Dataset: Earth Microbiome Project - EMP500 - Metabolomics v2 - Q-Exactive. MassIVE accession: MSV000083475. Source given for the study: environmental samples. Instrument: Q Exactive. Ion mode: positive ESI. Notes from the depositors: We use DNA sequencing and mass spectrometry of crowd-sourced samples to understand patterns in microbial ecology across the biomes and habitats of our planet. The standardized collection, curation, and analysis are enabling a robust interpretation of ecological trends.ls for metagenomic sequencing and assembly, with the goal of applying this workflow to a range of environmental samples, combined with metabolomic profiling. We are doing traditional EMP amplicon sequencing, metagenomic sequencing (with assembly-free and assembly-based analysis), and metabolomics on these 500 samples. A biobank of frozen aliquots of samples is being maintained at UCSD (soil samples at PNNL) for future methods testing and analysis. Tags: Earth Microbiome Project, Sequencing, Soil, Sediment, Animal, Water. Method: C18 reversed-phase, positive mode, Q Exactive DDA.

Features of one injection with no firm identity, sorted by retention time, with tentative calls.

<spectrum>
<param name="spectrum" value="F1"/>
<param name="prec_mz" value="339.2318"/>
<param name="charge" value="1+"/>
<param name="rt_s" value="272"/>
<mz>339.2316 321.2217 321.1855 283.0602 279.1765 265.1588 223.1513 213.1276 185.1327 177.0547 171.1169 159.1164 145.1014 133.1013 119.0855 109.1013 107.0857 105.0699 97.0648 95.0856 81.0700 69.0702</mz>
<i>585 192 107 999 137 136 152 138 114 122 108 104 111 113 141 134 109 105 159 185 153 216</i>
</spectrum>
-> Tentative composition C23H31O2+. Estimated probability 0.80.
Fragment ions: 69.0702 = C5H9+ | 81.0700 = C6H9+ | 95.0856 = C7H11+ | 97.0648 = C6H9O+ | 105.0699 = C8H9+ | 107.0857 = C8H11+ | 109.1013 = C8H13+ | 119.0855 = C9H11+ | 171.1169 = C13H15+ | 185.1327 = C14H17+ | 213.1276 = C15H17O+ | 265.1588 = C19H21O+ | 321.2217 = C23H29O+ | 339.2316 = precursor

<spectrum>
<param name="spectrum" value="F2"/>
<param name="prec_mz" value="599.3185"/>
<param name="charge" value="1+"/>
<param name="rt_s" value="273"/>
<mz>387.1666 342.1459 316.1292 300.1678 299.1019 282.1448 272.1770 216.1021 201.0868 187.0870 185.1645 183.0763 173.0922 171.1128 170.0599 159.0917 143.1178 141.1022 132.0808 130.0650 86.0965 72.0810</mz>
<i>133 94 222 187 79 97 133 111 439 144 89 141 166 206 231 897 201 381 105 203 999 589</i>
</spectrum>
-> Tentative composition C30H43N6O7+. Estimated probability 0.79.
Fragment ions: 72.0810 = C4H10N+ | 86.0965 = C5H12N+ | 130.0650 = C9H8N+ | 132.0808 = C9H10N+ | 141.1022 = C7H13N2O+ | 143.1178 = C7H15N2O+ | 159.0917 = C10H11N2+ | 170.0599 = C11H8NO+ | 171.1128 = C8H15N2O2+ | 173.0922 = C7H13N2O3+ | 183.0763 = C8H11N2O3+ | 185.1645 = C10H21N2O+ | 187.0870 = C11H11N2O+ | 201.0868 = C8H13N2O4+ | 216.1021 = C13H14NO2+ | 272.1770 = C18H24O2+• | 282.1448 = C13H20N3O4+ | 299.1019 = C16H15N2O4+ | 300.1678 = C14H24N2O5+• | 316.1292 = C16H18N3O4+ | 387.1666 = C19H23N4O5+

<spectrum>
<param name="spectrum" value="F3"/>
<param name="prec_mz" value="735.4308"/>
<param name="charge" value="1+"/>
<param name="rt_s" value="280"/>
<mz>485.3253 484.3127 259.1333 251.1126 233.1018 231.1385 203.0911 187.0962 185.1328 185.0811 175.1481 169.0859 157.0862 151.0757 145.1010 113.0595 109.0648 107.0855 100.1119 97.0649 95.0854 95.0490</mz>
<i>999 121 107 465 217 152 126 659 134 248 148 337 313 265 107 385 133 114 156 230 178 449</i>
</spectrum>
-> Tentative composition C40H63O12+. Estimated probability 0.80.
Fragment ions: 95.0490 = C6H7O+ | 95.0854 = C7H11+ | 97.0649 = C6H9O+ | 107.0855 = C8H11+ | 109.0648 = C7H9O+ | 113.0595 = C6H9O2+ | 151.0757 = C9H11O2+ | 157.0862 = C8H13O3+ | 169.0859 = C9H13O3+ | 175.1481 = C13H19+ | 185.0811 = C9H13O4+ | 185.1328 = C14H17+ | 187.0962 = C9H15O4+ | 203.0911 = C9H15O5+ | 231.1385 = C15H19O2+ | 233.1018 = C10H17O6+ | 251.1126 = C10H19O7+ | 259.1333 = C16H19O3+ | 485.3253 = C30H45O5+

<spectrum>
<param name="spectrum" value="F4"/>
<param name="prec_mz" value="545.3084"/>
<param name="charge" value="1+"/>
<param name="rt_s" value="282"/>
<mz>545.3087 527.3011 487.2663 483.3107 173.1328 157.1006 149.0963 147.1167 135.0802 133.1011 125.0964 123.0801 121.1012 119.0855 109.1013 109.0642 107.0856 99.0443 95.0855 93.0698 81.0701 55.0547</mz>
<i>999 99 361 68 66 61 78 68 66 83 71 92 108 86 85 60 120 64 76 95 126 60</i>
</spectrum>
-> Tentative composition C29H46NaO8+. Estimated probability 0.53.
Fragment ions: 55.0547 = C4H7+ | 81.0701 = C6H9+ | 93.0698 = C7H9+ | 95.0855 = C7H11+ | 99.0443 = C5H7O2+ | 107.0856 = C8H11+ | 109.0642 = C7H9O+ | 109.1013 = C8H13+ | 119.0855 = C9H11+ | 123.0801 = C8H11O+ | 125.0964 = C8H13O+ | 135.0802 = C9H11O+ | 149.0963 = C10H13O+ | 157.1006 = C12H13+ | 487.2663 = C26H40NaO7+ | 545.3087 = precursor

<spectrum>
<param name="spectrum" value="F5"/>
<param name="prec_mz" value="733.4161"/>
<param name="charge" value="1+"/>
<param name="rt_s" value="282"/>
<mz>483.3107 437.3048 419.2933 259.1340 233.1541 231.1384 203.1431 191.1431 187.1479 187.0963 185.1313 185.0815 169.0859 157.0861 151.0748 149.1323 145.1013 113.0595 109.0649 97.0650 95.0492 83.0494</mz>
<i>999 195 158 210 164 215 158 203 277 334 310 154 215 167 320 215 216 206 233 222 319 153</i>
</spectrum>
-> Tentative composition C40H61O12+. Estimated probability 0.72.
Fragment ions: 83.0494 = C5H7O+ | 95.0492 = C6H7O+ | 97.0650 = C6H9O+ | 109.0649 = C7H9O+ | 113.0595 = C6H9O2+ | 149.1323 = C11H17+ | 151.0748 = C9H11O2+ | 157.0861 = C8H13O3+ | 169.0859 = C9H13O3+ | 185.0815 = C9H13O4+ | 187.0963 = C9H15O4+ | 187.1479 = C14H19+ | 191.1431 = C13H19O+ | 203.1431 = C14H19O+ | 231.1384 = C15H19O2+ | 233.1541 = C15H21O2+ | 419.2933 = C29H39O2+ | 437.3048 = C29H41O3+ | 483.3107 = C30H43O5+

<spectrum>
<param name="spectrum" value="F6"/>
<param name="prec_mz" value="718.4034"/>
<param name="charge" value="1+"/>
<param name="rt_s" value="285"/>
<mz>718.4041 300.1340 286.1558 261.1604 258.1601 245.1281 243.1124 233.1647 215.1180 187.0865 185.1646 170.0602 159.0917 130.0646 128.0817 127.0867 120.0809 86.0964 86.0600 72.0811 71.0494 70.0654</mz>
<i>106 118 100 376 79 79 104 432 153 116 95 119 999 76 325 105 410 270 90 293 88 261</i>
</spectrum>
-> Likely formula C37H51N9O6 ([M+H]+, ion C37H52N9O6+). Estimated probability 0.79.
Chance of each structure for C37H51N9O6 [M+H]+: Pentaminomycin C, CC(C)CC1NC(=O)C(Cc2ccccc2)NC(=O)C(CCCN(O)C(=N)N)NC(=O)C(Cc2c[nH]c3ccccc23)NC(=O)C(C(C)C)NC1=O 22% | not listed 78%
Fragment ions: 70.0654 = C4H8N+ | 71.0494 = C4H7O+ | 72.0811 = C4H10N+ | 86.0600 = C4H8NO+ | 86.0964 = C5H12N+ | 120.0809 = C8H10N+ | 127.0867 = C6H11N2O+ | 128.0817 = C5H10N3O+ | 130.0646 = C9H8N+ | 159.0917 = C10H11N2+ | 170.0602 = C11H8NO+ | 185.1646 = C10H21N2O+ | 187.0865 = C11H11N2O+ | 215.1180 = C13H15N2O+ | 233.1647 = C14H21N2O+ | 243.1124 = C14H15N2O2+ | 245.1281 = C14H17N2O2+ | 258.1601 = C15H20N3O+ | 261.1604 = C15H21N2O2+ | 286.1558 = C16H20N3O2+ | 300.1340 = C16H18N3O3+ | 718.4041 = precursor

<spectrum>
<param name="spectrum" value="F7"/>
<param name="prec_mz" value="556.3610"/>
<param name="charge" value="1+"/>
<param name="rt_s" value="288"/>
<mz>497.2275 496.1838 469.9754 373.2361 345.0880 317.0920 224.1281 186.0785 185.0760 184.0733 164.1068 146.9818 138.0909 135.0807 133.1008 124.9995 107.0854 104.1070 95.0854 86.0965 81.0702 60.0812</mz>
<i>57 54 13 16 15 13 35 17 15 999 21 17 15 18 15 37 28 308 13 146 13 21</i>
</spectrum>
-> Tentatively the lipid LPC 18:0;O2 (C26H54NO9P, [M+H]+). Estimated probability 0.88.
Fragment ions: 86.0965 = C5H12N+ | 104.1070 = C5H14NO+ | 184.0733 = C5H15NO4P+

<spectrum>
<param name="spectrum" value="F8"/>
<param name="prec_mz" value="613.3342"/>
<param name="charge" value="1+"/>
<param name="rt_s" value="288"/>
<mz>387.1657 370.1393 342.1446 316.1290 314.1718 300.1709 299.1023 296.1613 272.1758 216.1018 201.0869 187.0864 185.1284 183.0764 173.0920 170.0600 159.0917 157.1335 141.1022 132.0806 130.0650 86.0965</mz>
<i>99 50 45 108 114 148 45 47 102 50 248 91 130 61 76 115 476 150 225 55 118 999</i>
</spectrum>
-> Likely formula C31H44N6O7 ([M+H]+, ion C31H45N6O7+). Estimated probability 0.82.
Chance of each structure for C31H44N6O7 [M+H]+: CC(C)CC(NC(=O)C(C)N)C(=O)NC(CC(C)C)C(=O)NC(Cc1c[nH]c2ccccc12)C(=O)NC(C=O)C=CC(=O)O 9% | C=C(C)CC(NC(=O)C(NC(=O)C(C)N)C(C)CC)C(=O)NC(Cc1c[nH]c2ccccc12)C(=O)NC(C=O)CCC(=O)O 8% | CCC(C)C1NC(=O)C(Cc2c[nH]c3ccccc23)NC(=O)C(CC(C)C)NC(=O)C(CCC(=O)O)NC(=O)CN(C)C1=O (in silico) 4% | CC(C)CC1NC(=O)C(Cc2c[nH]c3ccccc23)NC(=O)C(CC(C)C)NC(=O)C(CCC(=O)O)NC(=O)C(C)NC1=O (in silico) 3% | CCC(C)C1NC(=O)C(C)NC(=O)C(CCC(=O)O)NC(=O)C(CC(C)C)NC(=O)C(Cc2c[nH]c3ccccc23)NC1=O (in silico) 3% | not listed 73%
Fragment ions: 86.0965 = C5H12N+ | 130.0650 = C9H8N+ | 132.0806 = C9H10N+ | 141.1022 = C7H13N2O+ | 157.1335 = C8H17N2O+ | 159.0917 = C10H11N2+ | 170.0600 = C11H8NO+ | 173.0920 = C7H13N2O3+ | 183.0764 = C8H11N2O3+ | 185.1284 = C9H17N2O2+ | 187.0864 = C11H11N2O+ | 201.0869 = C8H13N2O4+ | 216.1018 = C13H14NO2+ | 272.1758 = C16H22N3O+ | 296.1613 = C14H22N3O4+ | 299.1023 = C16H15N2O4+ | 300.1709 = C17H22N3O2+ | 314.1718 = C14H24N3O5+ | 316.1290 = C16H18N3O4+ | 342.1446 = C18H20N3O4+ | 370.1393 = C19H20N3O5+ | 387.1657 = C19H23N4O5+

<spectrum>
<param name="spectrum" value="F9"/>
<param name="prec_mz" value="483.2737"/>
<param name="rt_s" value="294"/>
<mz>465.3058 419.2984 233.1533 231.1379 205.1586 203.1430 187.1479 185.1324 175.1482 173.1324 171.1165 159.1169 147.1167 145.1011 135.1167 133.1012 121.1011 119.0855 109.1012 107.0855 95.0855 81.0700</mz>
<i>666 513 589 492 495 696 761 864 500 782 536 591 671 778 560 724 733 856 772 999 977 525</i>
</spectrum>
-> Tentative composition C29H39O6+. Estimated probability 0.61.
Fragment ions: 81.0700 = C6H9+ | 95.0855 = C7H11+ | 107.0855 = C8H11+ | 109.1012 = C8H13+ | 119.0855 = C9H11+ | 171.1165 = C13H15+ | 175.1482 = C13H19+ | 185.1324 = C14H17+ | 187.1479 = C14H19+ | 203.1430 = C14H19O+ | 205.1586 = C14H21O+ | 231.1379 = C15H19O2+ | 233.1533 = C15H21O2+

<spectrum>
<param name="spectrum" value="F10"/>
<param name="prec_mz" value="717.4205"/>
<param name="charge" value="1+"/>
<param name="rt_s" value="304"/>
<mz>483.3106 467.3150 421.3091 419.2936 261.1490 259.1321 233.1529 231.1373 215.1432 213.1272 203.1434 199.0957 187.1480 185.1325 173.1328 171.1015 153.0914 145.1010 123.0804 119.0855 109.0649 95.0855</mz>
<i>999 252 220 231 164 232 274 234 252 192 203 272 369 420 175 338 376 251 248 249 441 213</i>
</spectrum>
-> Tentative composition C40H61O11+. Estimated probability 0.57.
Fragment ions: 95.0855 = C7H11+ | 109.0649 = C7H9O+ | 119.0855 = C9H11+ | 123.0804 = C8H11O+ | 153.0914 = C9H13O2+ | 171.1015 = C9H15O3+ | 185.1325 = C14H17+ | 187.1480 = C14H19+ | 199.0957 = C10H15O4+ | 203.1434 = C14H19O+ | 213.1272 = C15H17O+ | 215.1432 = C15H19O+ | 231.1373 = C15H19O2+ | 233.1529 = C15H21O2+ | 259.1321 = C16H19O3+ | 261.1490 = C16H21O3+ | 419.2936 = C29H39O2+ | 421.3091 = C29H41O2+ | 467.3150 = C30H43O4+ | 483.3106 = C30H43O5+

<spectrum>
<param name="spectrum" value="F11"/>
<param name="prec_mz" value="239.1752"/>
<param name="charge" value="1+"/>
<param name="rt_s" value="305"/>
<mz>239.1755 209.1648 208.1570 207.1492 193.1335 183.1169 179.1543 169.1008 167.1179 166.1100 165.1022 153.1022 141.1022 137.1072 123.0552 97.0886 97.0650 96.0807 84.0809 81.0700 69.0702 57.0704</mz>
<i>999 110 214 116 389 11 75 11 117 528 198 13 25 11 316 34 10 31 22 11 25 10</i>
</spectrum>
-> Likely formula C13H22N2O2 ([M+H]+, ion C13H23N2O2+). Estimated probability 0.83.
Chance of each structure for C13H22N2O2 [M+H]+: 1-methoxy-3,6-bis(2-methylpropyl)pyrazin-2-one, COn1c(CC(C)C)cnc(CC(C)C)c1=O 36% | not listed 64%
Fragment ions: 69.0702 = C5H9+ | 84.0809 = C5H10N+ | 96.0807 = C6H10N+ | 123.0552 = C6H7N2O+ | 141.1022 = C7H13N2O+ | 165.1022 = C9H13N2O+ | 166.1100 = C9H14N2O+• | 167.1179 = C9H15N2O+ | 179.1543 = C11H19N2+ | 193.1335 = C11H17N2O+ | 207.1492 = C12H19N2O+ | 208.1570 = C12H20N2O+• | 209.1648 = C12H21N2O+ | 239.1755 = precursor

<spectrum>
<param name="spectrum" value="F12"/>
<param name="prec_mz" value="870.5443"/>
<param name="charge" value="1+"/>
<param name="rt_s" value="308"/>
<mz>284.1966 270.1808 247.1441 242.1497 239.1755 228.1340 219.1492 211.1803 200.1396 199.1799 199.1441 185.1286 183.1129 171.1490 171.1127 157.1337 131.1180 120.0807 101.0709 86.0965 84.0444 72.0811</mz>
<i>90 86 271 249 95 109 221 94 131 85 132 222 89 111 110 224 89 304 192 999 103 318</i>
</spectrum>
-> Small ions: 171.1490 C9H19N2O+, 171.1127 C8H15N2O2+, 157.1337 C8H17N2O+, 131.1180 C6H15N2O+, 120.0807 C8H10N+, 101.0709 C4H9N2O+, 86.0965 C5H12N+, 84.0444 C4H6NO+, 72.0811 C4H10N+. No formula scored well. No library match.

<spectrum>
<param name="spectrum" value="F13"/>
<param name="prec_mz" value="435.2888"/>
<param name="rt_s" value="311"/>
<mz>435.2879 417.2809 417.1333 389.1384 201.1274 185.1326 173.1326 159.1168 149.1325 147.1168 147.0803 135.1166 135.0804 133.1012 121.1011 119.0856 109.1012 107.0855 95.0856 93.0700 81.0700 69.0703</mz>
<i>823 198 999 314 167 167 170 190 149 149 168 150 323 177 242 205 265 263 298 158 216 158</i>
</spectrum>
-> Tentative composition C29H39O3+. This ion alone may not settle the call. Estimated probability 0.55.
Fragment ions: 69.0703 = C5H9+ | 81.0700 = C6H9+ | 93.0700 = C7H9+ | 95.0856 = C7H11+ | 107.0855 = C8H11+ | 109.1012 = C8H13+ | 119.0856 = C9H11+ | 135.0804 = C9H11O+ | 147.0803 = C10H11O+ | 149.1325 = C11H17+ | 185.1326 = C14H17+ | 201.1274 = C14H17O+ | 435.2879 = precursor

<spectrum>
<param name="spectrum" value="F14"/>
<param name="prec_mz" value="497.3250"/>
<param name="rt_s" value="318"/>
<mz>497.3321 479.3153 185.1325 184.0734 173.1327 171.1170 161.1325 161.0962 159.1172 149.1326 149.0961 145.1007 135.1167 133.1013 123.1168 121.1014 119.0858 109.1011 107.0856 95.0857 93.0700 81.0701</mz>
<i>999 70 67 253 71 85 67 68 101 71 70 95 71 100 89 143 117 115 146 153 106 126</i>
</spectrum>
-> Neutral losses: H2O to 479.3153. Small ions: 171.1170 C13H15+, 149.1326 C11H17+, 149.0961 C10H13O+, 119.0858 C9H11+, 109.1011 C8H13+, 107.0856 C8H11+, 95.0857 C7H11+, 93.0700 C7H9+, 81.0701 C6H9+. No formula scored well. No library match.

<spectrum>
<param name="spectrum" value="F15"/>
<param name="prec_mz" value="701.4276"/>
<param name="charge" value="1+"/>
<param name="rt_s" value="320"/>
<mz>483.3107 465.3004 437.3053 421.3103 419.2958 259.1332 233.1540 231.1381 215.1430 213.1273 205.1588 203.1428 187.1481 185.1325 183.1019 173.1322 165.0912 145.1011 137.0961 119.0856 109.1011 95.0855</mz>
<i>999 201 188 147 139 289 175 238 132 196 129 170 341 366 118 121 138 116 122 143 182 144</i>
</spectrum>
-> Small ions: 165.0912 C10H13O2+, 137.0961 C9H13O+, 119.0856 C9H11+, 109.1011 C8H13+, 95.0855 C7H11+. Ranked ion formulas (unconfirmed): C40H61O10+ 0.13. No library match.
